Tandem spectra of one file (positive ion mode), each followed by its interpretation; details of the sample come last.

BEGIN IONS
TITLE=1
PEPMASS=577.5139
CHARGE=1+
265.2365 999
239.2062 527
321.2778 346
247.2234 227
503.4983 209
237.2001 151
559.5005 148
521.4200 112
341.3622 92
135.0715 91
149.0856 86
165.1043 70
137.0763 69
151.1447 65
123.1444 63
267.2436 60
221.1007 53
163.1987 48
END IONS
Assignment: Tentative composition C37H69O4+. Elutes at 28.7 min.

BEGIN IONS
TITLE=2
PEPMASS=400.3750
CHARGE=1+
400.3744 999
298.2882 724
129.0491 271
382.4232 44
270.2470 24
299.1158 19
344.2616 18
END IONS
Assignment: Tentative composition C24H50NO3+. A better scan would help confirm this. Elutes at 29.2 min.

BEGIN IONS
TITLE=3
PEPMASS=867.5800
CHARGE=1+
849.5712 999 C47H82N2O9P+ (loss of H2O)
656.6434 293 C45H84O2+•
769.6088 237
729.5279 191 C43H74N2O5P+ (loss of C4H10O5)
850.4970 127
682.6187 115
831.6151 111
728.4943 108 C40H73O9P+•
607.6265 91
627.5738 90
585.6128 74
809.6408 64
385.3041 61 C21H41N2O4+
833.7589 53
689.5250 52
183.9483 51
655.7205 49
807.5917 40
END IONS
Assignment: A weak lead: PS 39:4, C45H80NO10P, [M+CH3CN+H]+. This ion alone may not settle the call. Elutes at 28.3 min.

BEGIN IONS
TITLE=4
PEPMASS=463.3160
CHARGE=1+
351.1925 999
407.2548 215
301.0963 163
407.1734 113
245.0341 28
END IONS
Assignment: Ranked ion formulas (unconfirmed): C31H43O3+ (62% of fragment height). Neutral losses: C4H8 to 407.2548. Elutes at 29.5 min.

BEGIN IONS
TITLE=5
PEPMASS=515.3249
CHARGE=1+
403.1999 999 C23H32O4P+ (loss of C8H16)
459.2615 506 C27H40O4P+ (loss of C4H8)
347.1378 219 C19H24O4P+ (loss of C12H24)
417.2150 67 C24H34O4P+ (loss of C7H14)
515.3230 57 C31H48O4P+ (precursor)
361.1534 54 C20H26O4P+ (loss of C11H22)
270.2768 34
END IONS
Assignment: C31H48O4P+; most likely C31H47O4P as [M+H]+. No structure assigned. Elutes at 28.2 min.

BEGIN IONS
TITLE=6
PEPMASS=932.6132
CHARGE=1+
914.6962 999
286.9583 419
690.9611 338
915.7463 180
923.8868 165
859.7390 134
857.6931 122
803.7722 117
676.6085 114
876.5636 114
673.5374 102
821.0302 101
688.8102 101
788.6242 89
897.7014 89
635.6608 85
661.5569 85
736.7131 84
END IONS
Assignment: Tentative composition C49H91NO13P+. Much of the strong signal is not assigned to this ion. Elutes at 28.9 min.

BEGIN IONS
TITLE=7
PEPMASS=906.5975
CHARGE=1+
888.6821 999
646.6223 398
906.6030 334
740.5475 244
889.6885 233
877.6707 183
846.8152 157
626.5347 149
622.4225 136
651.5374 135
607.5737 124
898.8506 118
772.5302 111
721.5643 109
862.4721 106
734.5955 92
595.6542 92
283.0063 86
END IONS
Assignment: Tentative composition C47H89NO13P+. This ion alone may not settle the call. Much of the strong signal is not assigned to this ion. Elutes at 28.2 min.

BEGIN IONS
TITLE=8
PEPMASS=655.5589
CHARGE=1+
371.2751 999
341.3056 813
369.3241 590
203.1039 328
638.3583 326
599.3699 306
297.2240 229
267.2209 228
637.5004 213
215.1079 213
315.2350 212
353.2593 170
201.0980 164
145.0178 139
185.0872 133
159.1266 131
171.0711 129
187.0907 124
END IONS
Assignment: The ion is C43H75O4+. A better scan would help confirm this. Elutes at 28.8 min.

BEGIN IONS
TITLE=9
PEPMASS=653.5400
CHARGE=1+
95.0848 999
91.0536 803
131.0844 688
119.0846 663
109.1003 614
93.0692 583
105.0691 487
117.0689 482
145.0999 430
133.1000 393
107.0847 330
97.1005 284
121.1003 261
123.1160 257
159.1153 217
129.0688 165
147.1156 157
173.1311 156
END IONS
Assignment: Ranked ion formulas (unconfirmed): C38H73N2O6+ (100% of fragment height). By mass alone: 173.1311 C13H17+, 159.1153 C12H15+, 147.1156 C11H15+, 145.0999 C11H13+, 133.1000 C10H13+, 131.0844 C10H11+, 129.0688 C10H9+, 123.1160 C9H15+, 121.1003 C9H13+, 119.0846 C9H11+, 117.0689 C9H9+, 109.1003 C8H13+, 107.0847 C8H11+, 105.0691 C8H9+, 97.1005 C7H13+, 95.0848 C7H11+, 93.0692 C7H9+, 91.0536 C7H7+. Elutes at 28.4 min.

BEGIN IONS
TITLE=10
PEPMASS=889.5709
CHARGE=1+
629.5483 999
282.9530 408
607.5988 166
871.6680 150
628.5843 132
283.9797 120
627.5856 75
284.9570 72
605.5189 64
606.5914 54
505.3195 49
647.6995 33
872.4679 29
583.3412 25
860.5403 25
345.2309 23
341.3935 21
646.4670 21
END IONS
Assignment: Tentative composition C47H86O13P+. A better scan would help confirm this. Elutes at 28.3 min.

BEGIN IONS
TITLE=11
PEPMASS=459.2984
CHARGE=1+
347.1737 999 C20H28O3P+ (loss of C8H16)
403.2017 543
291.1122 507 C16H20O3P+ (loss of C12H24)
459.3002 392 C28H44O3P+ (precursor)
361.1537 127
235.0497 84 C12H12O3P+
291.0762 57
417.2137 52
298.3101 25
171.1360 25
END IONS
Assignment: C28H44O3P+; most likely C28H43O3P as [M+H]+. No structure assigned. Class: Benzene and substituted derivatives. Elutes at 28.4 min.
Structure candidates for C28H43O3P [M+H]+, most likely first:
- bis(2,4-ditert-butylphenyl) hydrogen phosphite, CC(C)(C)c1ccc(OP(O)Oc2ccc(C(C)(C)C)cc2C(C)(C)C)c(C(C)(C)C)c1 0.24
- CC(C)(C)CC(C)(C)c1ccc(OP(O)Oc2ccc(C(C)(C)CC(C)(C)C)cc2)cc1 0.05
- bis(3,4-ditert-butylphenyl) hydrogen phosphite, CC(C)(C)c1ccc(OP(O)Oc2ccc(C(C)(C)C)c(C(C)(C)C)c2)cc1C(C)(C)C 0.05
- bis(4-tert-butylphenyl) 2-ethylhexyl phosphite, CCCCC(CC)COP(Oc1ccc(C(C)(C)C)cc1)Oc1ccc(C(C)(C)C)cc1 0.04
- bis(2,6-ditert-butylphenyl) hydrogen phosphite, CC(C)(C)c1cccc(C(C)(C)C)c1OP(O)Oc1c(C(C)(C)C)cccc1C(C)(C)C 0.04
- other 0.58

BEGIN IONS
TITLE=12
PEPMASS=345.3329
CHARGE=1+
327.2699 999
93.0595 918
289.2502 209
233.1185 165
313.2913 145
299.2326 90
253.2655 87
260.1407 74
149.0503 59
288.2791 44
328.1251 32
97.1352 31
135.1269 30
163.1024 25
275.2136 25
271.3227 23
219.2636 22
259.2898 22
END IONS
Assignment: Tentative composition C21H45O3+. A better scan would help confirm this. Much of the strong signal is not assigned to this ion. Elutes at 28.9 min.

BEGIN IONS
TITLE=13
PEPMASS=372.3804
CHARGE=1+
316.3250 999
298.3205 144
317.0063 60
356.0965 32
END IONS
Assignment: Tentative composition C23H50NO2+. Much of the strong signal is not assigned to this ion. Elutes at 28.6 min.

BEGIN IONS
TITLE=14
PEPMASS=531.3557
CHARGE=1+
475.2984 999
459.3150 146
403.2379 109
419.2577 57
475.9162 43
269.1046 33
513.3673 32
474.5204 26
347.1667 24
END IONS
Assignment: Tentative composition C32H52O4P+. A better scan would help confirm this. Elutes at 28.6 min.

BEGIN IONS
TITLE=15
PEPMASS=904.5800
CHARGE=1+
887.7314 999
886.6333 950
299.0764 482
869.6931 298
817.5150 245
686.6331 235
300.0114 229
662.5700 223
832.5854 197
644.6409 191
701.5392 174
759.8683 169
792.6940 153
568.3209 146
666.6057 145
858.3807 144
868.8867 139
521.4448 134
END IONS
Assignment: Tentative composition C47H87NO13P+. A better scan would help confirm this. Much of the strong signal is not assigned to this ion. Elutes at 28.7 min.

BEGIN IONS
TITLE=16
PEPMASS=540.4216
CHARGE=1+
270.2769 999 C17H36NO+
540.4210 850 C31H58NO6+ (precursor)
297.1675 123 C16H25O5+
197.0793 83 C10H13O4+
169.0843 41 C9H13O3+
288.2873 31
115.0745 27
195.1365 21
END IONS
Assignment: Tentative composition C31H58NO6+. A better scan would help confirm this. Elutes at 29.1 min.

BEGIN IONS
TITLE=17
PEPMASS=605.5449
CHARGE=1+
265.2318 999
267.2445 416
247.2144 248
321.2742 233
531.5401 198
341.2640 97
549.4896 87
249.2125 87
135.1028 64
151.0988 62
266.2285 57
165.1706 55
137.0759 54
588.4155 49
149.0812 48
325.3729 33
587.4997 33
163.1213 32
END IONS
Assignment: The ion is C39H73O4+. A better scan would help confirm this. Elutes at 29.2 min.

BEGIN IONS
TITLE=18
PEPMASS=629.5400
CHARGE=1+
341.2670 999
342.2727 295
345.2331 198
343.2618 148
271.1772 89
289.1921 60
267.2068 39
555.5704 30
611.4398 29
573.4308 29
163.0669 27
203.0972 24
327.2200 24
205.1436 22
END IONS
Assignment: Ranked ion formulas (unconfirmed): C36H73N2O6+ (52% of fragment height). Elutes at 29.3 min.

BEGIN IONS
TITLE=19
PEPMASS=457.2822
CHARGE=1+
457.2827 999 C28H42O3P+ (precursor)
401.2202 576 C24H34O3P+ (loss of C4H8)
345.1581 108 C20H26O3P+ (loss of C8H16)
END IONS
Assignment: C28H42O3P+; most likely C28H41O3P as [M+H]+. No structure assigned. Elutes at 29.4 min.
Structure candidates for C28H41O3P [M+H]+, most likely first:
- CC(C)(C)c1cc(C(C)(C)C)c2op(O)oc3c(C(C)(C)C)cc(C(C)(C)C)cc3c2c1 0.27
- other 0.73

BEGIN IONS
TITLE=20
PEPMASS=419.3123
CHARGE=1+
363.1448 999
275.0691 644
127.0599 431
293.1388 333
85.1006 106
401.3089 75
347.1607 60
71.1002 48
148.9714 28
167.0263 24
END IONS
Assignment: The ion is C26H43O4+. A better scan would help confirm this. Much of the strong signal is not assigned to this ion. Elutes at 28.5 min.

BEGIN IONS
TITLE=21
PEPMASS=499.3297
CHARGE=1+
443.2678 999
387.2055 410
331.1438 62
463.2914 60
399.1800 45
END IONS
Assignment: Ranked ion formulas (unconfirmed): C31H48O3P+ (81% of fragment height). Neutral losses: C4H8 to 443.2678. Elutes at 28.4 min.

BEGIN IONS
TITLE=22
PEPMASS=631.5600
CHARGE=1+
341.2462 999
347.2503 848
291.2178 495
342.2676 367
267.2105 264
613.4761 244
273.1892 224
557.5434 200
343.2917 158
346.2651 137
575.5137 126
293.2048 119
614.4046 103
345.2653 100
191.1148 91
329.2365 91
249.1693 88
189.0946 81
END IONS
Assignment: Tentative composition C41H75O4+. Elutes at 29.2 min.

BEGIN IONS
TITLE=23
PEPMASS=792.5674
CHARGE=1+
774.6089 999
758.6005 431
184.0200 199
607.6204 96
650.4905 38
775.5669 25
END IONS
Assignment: Tentative composition C42H83NO10P+. Much of the strong signal is not assigned to this ion. Elutes at 28.8 min.

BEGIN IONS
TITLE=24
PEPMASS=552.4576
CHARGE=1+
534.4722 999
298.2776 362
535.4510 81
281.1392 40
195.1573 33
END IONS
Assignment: Tentative composition C33H62NO5+. A better scan would help confirm this. Elutes at 29.0 min.

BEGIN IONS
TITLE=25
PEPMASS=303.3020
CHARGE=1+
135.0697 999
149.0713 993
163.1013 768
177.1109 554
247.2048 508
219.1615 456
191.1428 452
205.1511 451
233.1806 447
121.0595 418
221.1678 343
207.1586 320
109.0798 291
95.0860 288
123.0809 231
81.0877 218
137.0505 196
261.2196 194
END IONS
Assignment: The ion is C22H39+. A better scan would help confirm this. Much of the strong signal is not assigned to this ion. Elutes at 29.1 min.

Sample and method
Sample origin: Homo sapiens
Mass spectrometer: LTQ Orbitrap Velos
Preparation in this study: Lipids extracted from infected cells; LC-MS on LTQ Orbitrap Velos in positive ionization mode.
Sample: material: cells; treatment: icSARS-CoV infection; method: lipidomics, positive ionization, LTQ Orbitrap Velos; time: 24 h post-infection; strain: 2B4; dose: MOI 5
Study: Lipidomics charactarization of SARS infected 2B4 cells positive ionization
Keywords: proteomics
MassIVE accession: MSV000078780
